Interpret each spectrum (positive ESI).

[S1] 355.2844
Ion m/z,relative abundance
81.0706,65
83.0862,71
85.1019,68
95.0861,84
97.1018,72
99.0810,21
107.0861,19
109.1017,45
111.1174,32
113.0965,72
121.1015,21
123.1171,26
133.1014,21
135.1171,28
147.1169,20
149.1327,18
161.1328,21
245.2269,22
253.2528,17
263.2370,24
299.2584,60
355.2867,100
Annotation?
Tentative composition C21H39O4+. A better scan would help confirm this. Confidence 0.86. Eluted at 9.5 min.
Peak formulas, by exact mass: 81.0706 C6H9+; 83.0862 C6H11+; 85.1019 C6H13+; 95.0861 C7H11+; 97.1018 C7H13+; 99.0810 C6H11O+; 107.0861 C8H11+; 109.1017 C8H13+; 111.1174 C8H15+; 113.0965 C7H13O+; 121.1015 C9H13+; 123.1171 C9H15+; 133.1014 C10H13+; 135.1171 C10H15+; 147.1169 C11H15+; 149.1327 C11H17+; 161.1328 C12H17+ loss of C9H22O4; 245.2269 C18H29+ loss of C3H10O4; 253.2528 C17H33O+ loss of C4H6O3; 263.2370 C18H31O+ loss of C3H8O3; 299.2584 C18H35O3+ loss of C3H4O; 355.2867 C21H39O4+ precursor

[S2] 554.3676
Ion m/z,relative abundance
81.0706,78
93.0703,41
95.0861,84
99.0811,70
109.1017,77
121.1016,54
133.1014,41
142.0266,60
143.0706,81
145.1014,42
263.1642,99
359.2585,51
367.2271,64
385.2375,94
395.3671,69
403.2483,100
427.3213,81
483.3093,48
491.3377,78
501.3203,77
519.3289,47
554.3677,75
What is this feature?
Tentative composition C30H52NO8+. A better scan would help confirm this. Confidence 0.69. Eluted at 9.5 min.
Peak formulas, by exact mass: 81.0706 C6H9+; 93.0703 C7H9+; 95.0861 C7H11+; 99.0811 C6H11O+; 109.1017 C8H13+; 121.1016 C9H13+; 133.1014 C10H13+; 142.0266 C6H6O4+•; 143.0706 C7H11O3+; 145.1014 C11H13+; 263.1642 C16H23O3+; 359.2585 C23H35O3+ loss of C7H17NO5; 395.3671 C29H47+ loss of CH5NO8; 427.3213 C28H43O3+ loss of C2H9NO5; 491.3377 C29H47O6+ loss of CH5NO2; 501.3203 C30H45O6+ loss of 2 H2O + NH3; 554.3677 C30H52NO8+ precursor

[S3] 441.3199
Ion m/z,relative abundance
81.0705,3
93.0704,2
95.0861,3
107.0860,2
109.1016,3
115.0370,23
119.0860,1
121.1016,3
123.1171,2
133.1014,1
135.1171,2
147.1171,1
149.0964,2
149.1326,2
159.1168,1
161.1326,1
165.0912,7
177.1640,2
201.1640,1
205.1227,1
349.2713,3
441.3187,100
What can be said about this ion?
Tentative composition C23H46NaO6+. Confidence 0.66. Eluted at 9.5 min.
Peak formulas, by exact mass: 81.0705 C6H9+; 93.0704 C7H9+; 95.0861 C7H11+; 107.0860 C8H11+; 109.1016 C8H13+; 115.0370 C3H8NaO3+; 119.0860 C9H11+; 121.1016 C9H13+; 123.1171 C9H15+; 133.1014 C10H13+; 135.1171 C10H15+; 147.1171 C11H15+; 149.0964 C10H13O+; 149.1326 C11H17+; 159.1168 C12H15+; 161.1326 C12H17+; 165.0912 C10H13O2+; 177.1640 C13H21+; 201.1640 C15H21+; 205.1227 C13H17O2+; 349.2713 C20H38NaO3+ loss of C3H8O3; 441.3187 C23H46NaO6+ precursor

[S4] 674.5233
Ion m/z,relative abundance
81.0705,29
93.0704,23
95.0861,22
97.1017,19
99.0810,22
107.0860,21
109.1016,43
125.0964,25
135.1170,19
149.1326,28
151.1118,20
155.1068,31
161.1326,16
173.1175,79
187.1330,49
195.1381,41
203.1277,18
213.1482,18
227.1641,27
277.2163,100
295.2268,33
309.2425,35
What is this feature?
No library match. Ranked ion formulas (unconfirmed): C37H72NO9+, score 0.17. By mass alone: 161.1326 C12H17+, 149.1326 C11H17+, 135.1170 C10H15+, 125.0964 C8H13O+, 109.1016 C8H13+, 107.0860 C8H11+, 99.0810 C6H11O+, 97.1017 C7H13+, 95.0861 C7H11+, 93.0704 C7H9+, 81.0705 C6H9+. Eluted at 9.6 min.

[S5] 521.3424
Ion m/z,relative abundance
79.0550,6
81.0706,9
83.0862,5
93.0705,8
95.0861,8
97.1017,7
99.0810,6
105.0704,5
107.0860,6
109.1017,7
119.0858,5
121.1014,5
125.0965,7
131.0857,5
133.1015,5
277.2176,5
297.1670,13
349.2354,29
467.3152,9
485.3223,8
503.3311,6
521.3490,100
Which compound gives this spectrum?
Tentative composition C28H50NaO7+. Confidence 0.69. Eluted at 9.6 min.
Peak formulas, by exact mass: 79.0550 C6H7+; 81.0706 C6H9+; 83.0862 C6H11+; 93.0705 C7H9+; 95.0861 C7H11+; 97.1017 C7H13+; 99.0810 C6H11O+; 105.0704 C8H9+; 107.0860 C8H11+; 109.1017 C8H13+; 119.0858 C9H11+; 121.1014 C9H13+; 125.0965 C8H13O+; 131.0857 C10H11+; 133.1015 C10H13+; 277.2176 C18H29O2+; 297.1670 C14H26NaO5+; 349.2354 C19H34NaO4+ loss of C9H16O3; 521.3490 C28H50NaO7+ precursor

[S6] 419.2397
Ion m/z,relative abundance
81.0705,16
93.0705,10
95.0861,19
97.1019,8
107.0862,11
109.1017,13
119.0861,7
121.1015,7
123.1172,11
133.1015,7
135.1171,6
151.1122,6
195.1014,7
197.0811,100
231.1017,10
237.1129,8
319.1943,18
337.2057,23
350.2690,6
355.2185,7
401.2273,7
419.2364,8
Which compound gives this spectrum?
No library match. No confident formula. By mass alone: 151.1122 C10H15O+, 135.1171 C10H15+, 133.1015 C10H13+, 123.1172 C9H15+, 121.1015 C9H13+, 119.0861 C9H11+, 109.1017 C8H13+, 107.0862 C8H11+, 97.1019 C7H13+, 95.0861 C7H11+, 93.0705 C7H9+, 81.0705 C6H9+. Eluted at 9.6 min.

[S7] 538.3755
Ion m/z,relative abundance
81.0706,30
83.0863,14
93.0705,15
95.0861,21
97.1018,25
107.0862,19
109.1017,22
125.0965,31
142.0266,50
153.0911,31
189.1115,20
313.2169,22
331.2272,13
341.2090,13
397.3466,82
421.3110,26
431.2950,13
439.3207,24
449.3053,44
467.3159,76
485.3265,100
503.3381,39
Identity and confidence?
Ion C30H52NO7+, likely [M+NH4]+ of C30H48O7; structure open. Confidence 0.75. Eluted at 9.6 min.
Peak formulas, by exact mass: 81.0706 C6H9+; 83.0863 C6H11+; 93.0705 C7H9+; 95.0861 C7H11+; 97.1018 C7H13+; 107.0862 C8H11+; 109.1017 C8H13+; 125.0965 C8H13O+; 142.0266 C6H6O4+•; 153.0911 C9H13O2+; 331.2272 C21H31O3+; 397.3466 C28H45O+ loss of C2H7NO6; 421.3110 C29H41O2+ loss of CH11NO5; 439.3207 C29H43O3+ loss of CH9NO4; 449.3053 C30H41O3+ loss of H11NO4; 467.3159 C30H43O4+ loss of H9NO3; 485.3265 C30H45O5+ loss of 2 H2O + NH3; 503.3381 C30H47O6+ loss of H2O + NH3

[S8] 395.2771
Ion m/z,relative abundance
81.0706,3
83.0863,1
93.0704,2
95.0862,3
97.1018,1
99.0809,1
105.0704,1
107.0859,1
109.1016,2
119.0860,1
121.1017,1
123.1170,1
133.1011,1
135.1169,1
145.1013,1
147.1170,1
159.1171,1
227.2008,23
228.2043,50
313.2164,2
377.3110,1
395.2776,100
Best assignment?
Ion formula C21H40NaO5+; adduct and structure open. Another ion of the same compound would help confirm this. Eluted at 9.6 min.

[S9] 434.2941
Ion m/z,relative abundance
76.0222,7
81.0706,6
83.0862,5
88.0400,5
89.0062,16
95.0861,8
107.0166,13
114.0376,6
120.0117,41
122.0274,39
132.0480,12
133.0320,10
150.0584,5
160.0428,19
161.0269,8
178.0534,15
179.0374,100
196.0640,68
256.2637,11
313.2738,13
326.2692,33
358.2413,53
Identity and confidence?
[M+H]+ of C22H43NO5S; a weak lead is CCCCCCCCCCCCCCCC(=O)NC(CSCC(O)CO)C(=O)O or something close to it. Likely class: Carboxylic acids and derivatives. Confidence 0.51. Eluted at 9.6 min.
Peak formulas, by exact mass: 76.0222 C2H6NS+; 81.0706 C6H9+; 83.0862 C6H11+; 88.0400 C3H6NO2+; 89.0062 C3H5OS+; 95.0861 C7H11+; 107.0166 C3H7O2S+; 114.0376 C5H8NS+; 120.0117 C3H6NO2S+; 122.0274 C3H8NO2S+; 132.0480 C5H10NOS+; 133.0320 C5H9O2S+; 150.0584 C5H12NO2S+; 160.0428 C6H10NO2S+; 161.0269 C6H9O3S+; 178.0534 C6H12NO3S+; 179.0374 C6H11O4S+; 196.0640 C6H14NO4S+; 256.2637 C16H34NO+ loss of C6H10O4S; 313.2738 C19H37O3+ loss of C3H7NO2S; 326.2692 C19H36NO3+ loss of C3H8O2S; 358.2413 C19H36NO3S+ loss of C3H8O2
Structure candidates for C22H43NO5S [M+H]+, most likely first: 51% CCCCCCCCCCCCCCCC(=O)NC(CSCC(O)CO)C(=O)O; 9% CCCCCCCCCCCCCCCC(=O)NC(CSC(CO)CO)C(=O)O; 40% something else

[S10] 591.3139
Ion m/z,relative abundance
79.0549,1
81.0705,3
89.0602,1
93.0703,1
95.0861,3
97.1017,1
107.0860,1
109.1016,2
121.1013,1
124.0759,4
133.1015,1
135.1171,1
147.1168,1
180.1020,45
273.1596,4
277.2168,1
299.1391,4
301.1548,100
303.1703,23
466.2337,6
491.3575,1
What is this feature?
Tentative composition C28H43N6O8+. The call may need more than this one scan. Confidence 0.69. Eluted at 9.7 min.
Peak formulas, by exact mass: 124.0759 C7H10NO+; 180.1020 C10H14NO2+; 273.1596 C16H21N2O2+; 301.1548 C17H21N2O3+; 303.1703 C17H23N2O3+; 466.2337 C26H32N3O5+ loss of C2H11N3O3

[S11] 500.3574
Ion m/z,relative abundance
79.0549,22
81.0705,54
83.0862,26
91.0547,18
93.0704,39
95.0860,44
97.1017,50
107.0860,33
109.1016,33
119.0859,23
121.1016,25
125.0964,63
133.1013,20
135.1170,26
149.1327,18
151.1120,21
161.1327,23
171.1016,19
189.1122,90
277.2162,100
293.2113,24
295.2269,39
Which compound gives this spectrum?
Ion C27H50NO7+, likely [M+NH4]+ of C27H46O7; structure open. Confidence 0.76. Eluted at 9.7 min.
Peak formulas, by exact mass: 79.0549 C6H7+; 81.0705 C6H9+; 83.0862 C6H11+; 91.0547 C7H7+; 93.0704 C7H9+; 95.0860 C7H11+; 97.1017 C7H13+; 107.0860 C8H11+; 109.1016 C8H13+; 119.0859 C9H11+; 121.1016 C9H13+; 125.0964 C8H13O+; 133.1013 C10H13+; 135.1170 C10H15+; 149.1327 C11H17+; 151.1120 C10H15O+; 161.1327 C12H17+; 171.1016 C9H15O3+; 189.1122 C9H17O4+; 277.2162 C18H29O2+; 293.2113 C18H29O3+; 295.2269 C18H31O3+

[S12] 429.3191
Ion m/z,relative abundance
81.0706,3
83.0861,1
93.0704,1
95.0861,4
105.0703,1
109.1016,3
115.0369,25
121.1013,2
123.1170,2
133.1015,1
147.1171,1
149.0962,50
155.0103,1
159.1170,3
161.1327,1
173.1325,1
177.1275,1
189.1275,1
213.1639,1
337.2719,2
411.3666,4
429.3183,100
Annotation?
Ion C22H46NaO6+, likely [M+Na]+ of C22H46O6; structure open. Confidence 0.71. Eluted at 9.7 min.
Peak formulas, by exact mass: 81.0706 C6H9+; 95.0861 C7H11+; 109.1016 C8H13+; 115.0369 C3H8NaO3+; 149.0962 C10H13O+; 159.1170 C12H15+; 429.3183 C22H46NaO6+ precursor

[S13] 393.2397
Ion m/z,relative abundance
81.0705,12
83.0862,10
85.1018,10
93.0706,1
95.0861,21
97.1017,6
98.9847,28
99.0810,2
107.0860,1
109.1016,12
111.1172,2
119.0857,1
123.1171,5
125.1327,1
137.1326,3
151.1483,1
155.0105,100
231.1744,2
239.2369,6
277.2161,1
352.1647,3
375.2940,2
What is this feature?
Ion formula C19H38O6P+; adduct and structure open. Likely class: Glycerophospholipids. Confidence 0.99. Eluted at 9.7 min.
Peak formulas, by exact mass: 81.0705 C6H9+; 83.0862 C6H11+; 85.1018 C6H13+; 95.0861 C7H11+; 97.1017 C7H13+; 98.9847 H4O4P+; 109.1016 C8H13+; 123.1171 C9H15+; 155.0105 C3H8O5P+; 239.2369 C16H31O+ loss of C3H7O5P

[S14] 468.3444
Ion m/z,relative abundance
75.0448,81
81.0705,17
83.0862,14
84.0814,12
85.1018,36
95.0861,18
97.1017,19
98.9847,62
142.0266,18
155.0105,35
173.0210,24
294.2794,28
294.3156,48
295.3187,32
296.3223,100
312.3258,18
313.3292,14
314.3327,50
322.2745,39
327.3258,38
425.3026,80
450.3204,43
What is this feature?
Ion formula C23H51NO6P+; adduct and structure open. Likely class: Glycerophospholipids. A better scan would help confirm this. Confidence 0.93. Eluted at 9.8 min.
Peak formulas, by exact mass: 75.0448 C3H7O2+; 81.0705 C6H9+; 83.0862 C6H11+; 84.0814 C5H10N+; 85.1018 C6H13+; 95.0861 C7H11+; 97.1017 C7H13+; 98.9847 H4O4P+; 142.0266 C2H9NO4P+; 155.0105 C3H8O5P+; 173.0210 C3H10O6P+; 294.3156 C20H40N+ loss of C3H11O6P; 312.3258 C20H42NO+ loss of C3H9O5P; 322.2745 C20H36NO2+ loss of C3H15O4P; 327.3258 C21H43O2+ loss of C2H8NO4P; 425.3026 C21H46O6P+ loss of C2H5N

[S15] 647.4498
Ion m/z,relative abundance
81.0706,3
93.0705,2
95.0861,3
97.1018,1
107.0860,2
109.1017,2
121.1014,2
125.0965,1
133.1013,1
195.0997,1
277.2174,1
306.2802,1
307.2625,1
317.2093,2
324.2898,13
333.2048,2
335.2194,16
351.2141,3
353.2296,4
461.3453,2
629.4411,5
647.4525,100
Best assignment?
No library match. No confident formula. Losses from the precursor: H2O to 629.4411. By mass alone: 133.1013 C10H13+, 125.0965 C8H13O+, 121.1014 C9H13+, 109.1017 C8H13+, 107.0860 C8H11+, 97.1018 C7H13+, 95.0861 C7H11+, 93.0705 C7H9+, 81.0706 C6H9+. Eluted at 9.8 min.

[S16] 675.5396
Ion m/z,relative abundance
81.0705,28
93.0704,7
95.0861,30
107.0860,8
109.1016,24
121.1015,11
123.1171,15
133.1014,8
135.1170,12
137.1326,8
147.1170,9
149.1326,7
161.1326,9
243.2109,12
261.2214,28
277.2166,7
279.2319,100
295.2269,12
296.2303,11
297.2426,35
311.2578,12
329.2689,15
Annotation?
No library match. Ranked ion formulas (unconfirmed): C38H75O9+, score 0.59. Top candidate: [M+H]+ of C38H74O9. Under C38H75O9+: fragment formulas: 329.2689 C19H37O4+, 311.2578 C19H35O3+, 297.2426 C18H33O3+, 295.2269 C18H31O3+, 279.2319 C18H31O2+, 277.2166 C18H29O2+, 261.2214 C18H29O+, 243.2109 C18H27+, 161.1326 C12H17+, 149.1326 C11H17+, 147.1170 C11H15+, 137.1326 C10H17+, 135.1170 C10H15+, 133.1014 C10H13+, 123.1171 C9H15+, 121.1015 C9H13+, 109.1016 C8H13+, 107.0860 C8H11+, 95.0861 C7H11+, 93.0704 C7H9+, 81.0705 C6H9+. Eluted at 9.8 min.

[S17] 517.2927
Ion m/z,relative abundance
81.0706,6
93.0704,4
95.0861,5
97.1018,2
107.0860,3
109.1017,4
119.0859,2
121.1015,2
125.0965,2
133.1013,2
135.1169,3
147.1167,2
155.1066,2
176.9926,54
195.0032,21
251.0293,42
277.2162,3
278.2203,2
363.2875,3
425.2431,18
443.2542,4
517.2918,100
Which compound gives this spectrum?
A weak lead: LPG O-18:2, C24H47O8P, [M+Na]+. Confidence 0.63. Eluted at 9.8 min.
Peak formulas, by exact mass: 81.0706 C6H9+; 93.0704 C7H9+; 95.0861 C7H11+; 107.0860 C8H11+; 109.1017 C8H13+; 119.0859 C9H11+; 121.1015 C9H13+; 125.0965 C8H13O+; 135.1169 C10H15+; 155.1066 C9H15O2+; 176.9926 C3H7NaO5P+; 195.0032 C3H9NaO6P+; 251.0293 C6H13NaO7P+; 277.2162 C18H29O2+; 363.2875 C21H40NaO3+ loss of C3H7O5P; 425.2431 C21H39NaO5P+ loss of C3H8O3; 443.2542 C21H41NaO6P+ loss of C3H6O2; 517.2918 C24H47NaO8P+ precursor

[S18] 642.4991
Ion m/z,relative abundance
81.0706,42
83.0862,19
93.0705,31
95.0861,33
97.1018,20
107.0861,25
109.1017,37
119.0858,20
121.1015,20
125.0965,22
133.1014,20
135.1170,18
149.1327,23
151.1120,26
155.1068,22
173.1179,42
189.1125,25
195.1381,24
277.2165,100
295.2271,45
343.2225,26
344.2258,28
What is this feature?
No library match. No confident formula. By mass alone: 173.1179 C9H17O3+, 151.1120 C10H15O+, 149.1327 C11H17+, 135.1170 C10H15+, 133.1014 C10H13+, 125.0965 C8H13O+, 121.1015 C9H13+, 119.0858 C9H11+, 109.1017 C8H13+, 107.0861 C8H11+, 97.1018 C7H13+, 95.0861 C7H11+, 93.0705 C7H9+, 83.0862 C6H11+, 81.0706 C6H9+. Eluted at 9.9 min.

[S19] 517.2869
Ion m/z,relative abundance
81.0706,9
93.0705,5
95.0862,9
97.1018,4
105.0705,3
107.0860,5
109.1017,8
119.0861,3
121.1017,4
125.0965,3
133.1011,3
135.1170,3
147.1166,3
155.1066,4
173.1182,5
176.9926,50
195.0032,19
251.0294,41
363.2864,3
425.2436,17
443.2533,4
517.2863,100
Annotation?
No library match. No confident formula. By mass alone: 173.1182 C9H17O3+, 147.1166 C11H15+, 135.1170 C10H15+, 133.1011 C10H13+, 125.0965 C8H13O+, 121.1017 C9H13+, 119.0861 C9H11+, 109.1017 C8H13+, 107.0860 C8H11+, 105.0705 C8H9+, 97.1018 C7H13+, 95.0862 C7H11+, 93.0705 C7H9+, 81.0706 C6H9+. Eluted at 9.9 min.

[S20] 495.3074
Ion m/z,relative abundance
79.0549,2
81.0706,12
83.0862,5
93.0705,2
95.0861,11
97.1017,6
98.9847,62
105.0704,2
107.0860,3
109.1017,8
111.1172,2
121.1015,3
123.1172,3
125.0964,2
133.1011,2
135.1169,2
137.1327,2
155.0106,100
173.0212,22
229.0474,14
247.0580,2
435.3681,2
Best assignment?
Ion C24H48O8P+, likely [M+H]+ of C24H47O8P; structure open. Likely class: Glycerophospholipids. Confidence 0.98. Eluted at 9.9 min.
Peak formulas, by exact mass: 81.0706 C6H9+; 83.0862 C6H11+; 95.0861 C7H11+; 97.1017 C7H13+; 98.9847 H4O4P+; 109.1017 C8H13+; 155.0106 C3H8O5P+; 173.0212 C3H10O6P+; 229.0474 C6H14O7P+

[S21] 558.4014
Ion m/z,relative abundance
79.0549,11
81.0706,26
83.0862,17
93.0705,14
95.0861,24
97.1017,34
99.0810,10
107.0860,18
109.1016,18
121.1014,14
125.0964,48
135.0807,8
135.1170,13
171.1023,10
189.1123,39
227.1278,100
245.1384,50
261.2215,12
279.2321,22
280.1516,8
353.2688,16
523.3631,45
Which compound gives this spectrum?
Tentative composition C30H56NO8+. Eluted at 9.9 min.
Peak formulas, by exact mass: 79.0549 C6H7+; 81.0706 C6H9+; 83.0862 C6H11+; 93.0705 C7H9+; 95.0861 C7H11+; 97.1017 C7H13+; 99.0810 C6H11O+; 107.0860 C8H11+; 109.1016 C8H13+; 121.1014 C9H13+; 125.0964 C8H13O+; 135.0807 C9H11O+; 135.1170 C10H15+; 171.1023 C9H15O3+; 189.1123 C9H17O4+; 227.1278 C12H19O4+; 245.1384 C12H21O5+; 261.2215 C18H29O+; 279.2321 C18H31O2+; 353.2688 C21H37O4+; 523.3631 C30H51O7+ loss of H2O + NH3

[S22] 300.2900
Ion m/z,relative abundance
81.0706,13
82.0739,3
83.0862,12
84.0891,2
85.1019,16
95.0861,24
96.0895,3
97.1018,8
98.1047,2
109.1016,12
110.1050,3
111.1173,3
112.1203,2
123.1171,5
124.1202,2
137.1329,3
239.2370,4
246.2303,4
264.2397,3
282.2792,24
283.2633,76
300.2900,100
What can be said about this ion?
Likely Palmitoylethanolamide, CCCCCCCCCCCCCCCC(=O)NCCO or a close isomer (C18H37NO2, [M+H]+). Likely class: Organonitrogen compounds. Confidence 0.75. Eluted at 10.0 min.
Peak formulas, by exact mass: 81.0706 C6H9+; 83.0862 C6H11+; 85.1019 C6H13+; 95.0861 C7H11+; 97.1018 C7H13+; 109.1016 C8H13+ loss of C10H25NO2; 123.1171 C9H15+ loss of C9H23NO2; 239.2370 C16H31O+ loss of C2H7NO; 282.2792 C18H36NO+ loss of H2O; 283.2633 C18H35O2+ loss of NH3; 300.2900 C18H38NO2+ precursor
Structure candidates for C18H37NO2 [M+H]+, most likely first: 75% Palmitoylethanolamide, CCCCCCCCCCCCCCCC(=O)NCCO; 4% 2-aminoethyl hexadecanoate, CCCCCCCCCCCCCCCC(=O)OCCN; 21% something else

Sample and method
Organism: Mus musculus
MS platform: Q Exactive
Study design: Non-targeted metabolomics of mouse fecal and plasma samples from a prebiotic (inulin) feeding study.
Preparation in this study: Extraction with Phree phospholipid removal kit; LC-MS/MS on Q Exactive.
Run details: extract: Phree phospholipid removal kit; treatment: inulin prebiotic
Data set: Plasma and Fecal Samples
Keywords: metabolomics, plasma
